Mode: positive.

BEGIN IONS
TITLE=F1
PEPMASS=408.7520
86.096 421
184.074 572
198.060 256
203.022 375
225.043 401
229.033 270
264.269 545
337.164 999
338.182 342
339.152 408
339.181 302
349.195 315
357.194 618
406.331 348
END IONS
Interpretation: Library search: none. No formula scored well. RT = 733 s

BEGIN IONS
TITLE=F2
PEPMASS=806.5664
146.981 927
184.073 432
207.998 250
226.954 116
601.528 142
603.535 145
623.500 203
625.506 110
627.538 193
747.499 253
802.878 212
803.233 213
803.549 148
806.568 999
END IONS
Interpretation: Ion formula probably C46H81NO8P+. RT = 875 s

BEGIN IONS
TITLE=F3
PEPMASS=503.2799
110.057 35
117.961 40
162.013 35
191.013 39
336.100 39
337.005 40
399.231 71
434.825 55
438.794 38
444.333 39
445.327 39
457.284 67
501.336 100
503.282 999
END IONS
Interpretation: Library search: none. No formula scored well. RT = 818 s

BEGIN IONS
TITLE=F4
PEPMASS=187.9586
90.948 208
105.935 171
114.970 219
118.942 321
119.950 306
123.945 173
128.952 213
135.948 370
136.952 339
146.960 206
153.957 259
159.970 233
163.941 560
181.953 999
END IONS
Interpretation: Likely inorganic or metal-containing ion. A better scan would help confirm this. RT = 901 s

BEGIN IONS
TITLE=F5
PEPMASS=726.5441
184.075 999 C12H10NO+
284.302 124
292.102 179
337.271 536 C21H37O3+
339.294 155
361.266 150
391.286 150
543.496 127
585.525 279 C39H69O3+
589.508 176
589.575 161
724.493 164
724.535 124
726.546 645 C41H77NO7P+ precursor
END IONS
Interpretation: Ion formula probably C41H77NO7P+. Likely class: Glycerophospholipids. RT = 656 s

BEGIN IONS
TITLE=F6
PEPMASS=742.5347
123.117 52 C9H15+
125.000 53 C2H6O4P+
184.075 999 C12H10NO+
187.144 36
191.996 39
339.292 65
421.789 50
598.486 52
599.518 73
601.516 388 C39H69O4+
602.531 141
603.535 88 C39H71O4+
740.526 109
742.542 282 C41H77NO8P+ precursor
END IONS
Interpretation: Ion formula probably C41H77NO8P+. Likely class: Glycerophospholipids. RT = 619 s

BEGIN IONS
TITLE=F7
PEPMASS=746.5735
125.002 54
184.074 999
185.078 76
264.265 27
361.275 36
390.279 40
575.507 33
577.518 49 C37H69O4+
601.518 88 C39H69O4+
602.525 75 C35H73NO4P+
603.535 29
610.526 31
743.542 29
746.583 243
END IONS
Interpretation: C41H81NO8P+; most likely C41H80NO8P as [M+H]+. No structure assigned. Likely class: Glycerophospholipids. RT = 605 s

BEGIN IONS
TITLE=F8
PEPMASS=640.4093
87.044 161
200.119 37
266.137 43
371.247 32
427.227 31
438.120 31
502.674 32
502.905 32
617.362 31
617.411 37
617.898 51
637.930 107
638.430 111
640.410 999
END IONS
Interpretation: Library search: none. No formula scored well. RT = 669 s

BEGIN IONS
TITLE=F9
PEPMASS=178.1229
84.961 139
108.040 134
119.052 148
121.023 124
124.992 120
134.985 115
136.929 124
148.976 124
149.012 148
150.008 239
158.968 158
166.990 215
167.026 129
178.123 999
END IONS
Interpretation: Composition C11H16NO+; not identified further. A better scan would help confirm this. Much of the strong signal is not assigned to this ion. RT = 85 s

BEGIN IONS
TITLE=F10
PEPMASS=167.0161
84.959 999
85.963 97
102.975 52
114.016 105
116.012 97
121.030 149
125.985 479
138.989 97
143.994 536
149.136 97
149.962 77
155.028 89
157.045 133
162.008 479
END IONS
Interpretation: Likely manganese adduct ion: MnC6H10NO+. RT = 177 s

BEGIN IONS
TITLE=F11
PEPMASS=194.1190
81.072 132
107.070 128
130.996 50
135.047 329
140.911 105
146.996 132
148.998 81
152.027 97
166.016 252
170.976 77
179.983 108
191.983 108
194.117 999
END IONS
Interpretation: Ion formula probably C11H16NO2+. A better scan would help confirm this. Much of the strong signal is not assigned to this ion. RT = 431 s

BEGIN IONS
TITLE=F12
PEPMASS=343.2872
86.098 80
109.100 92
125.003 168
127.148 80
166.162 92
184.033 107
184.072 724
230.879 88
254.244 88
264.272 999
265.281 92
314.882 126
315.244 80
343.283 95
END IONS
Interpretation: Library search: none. No formula scored well. RT = 534 s

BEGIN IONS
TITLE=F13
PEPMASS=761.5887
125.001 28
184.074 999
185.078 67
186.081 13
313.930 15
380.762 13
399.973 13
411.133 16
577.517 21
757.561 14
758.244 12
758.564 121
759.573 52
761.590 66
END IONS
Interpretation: Probably PC 34:1, C42H82NO8P, as [M+H]+. What was isolated is the M+1 isotope of that ion. RT = 532 s

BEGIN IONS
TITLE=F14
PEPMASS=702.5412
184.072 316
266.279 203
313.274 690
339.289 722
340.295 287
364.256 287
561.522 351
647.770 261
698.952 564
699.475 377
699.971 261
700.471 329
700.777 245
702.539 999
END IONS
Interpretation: Ion formula probably C39H77NO7P+. RT = 816 s

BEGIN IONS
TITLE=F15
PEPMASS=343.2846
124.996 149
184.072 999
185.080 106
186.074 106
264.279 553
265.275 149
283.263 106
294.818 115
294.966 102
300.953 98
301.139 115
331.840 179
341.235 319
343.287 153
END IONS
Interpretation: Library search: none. No formula scored well. Precursor loses C2H4O2 to 283.263. RT = 566 s

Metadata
Acquired on: maXis
Run type: blank
Title: CalTech murine model autism study
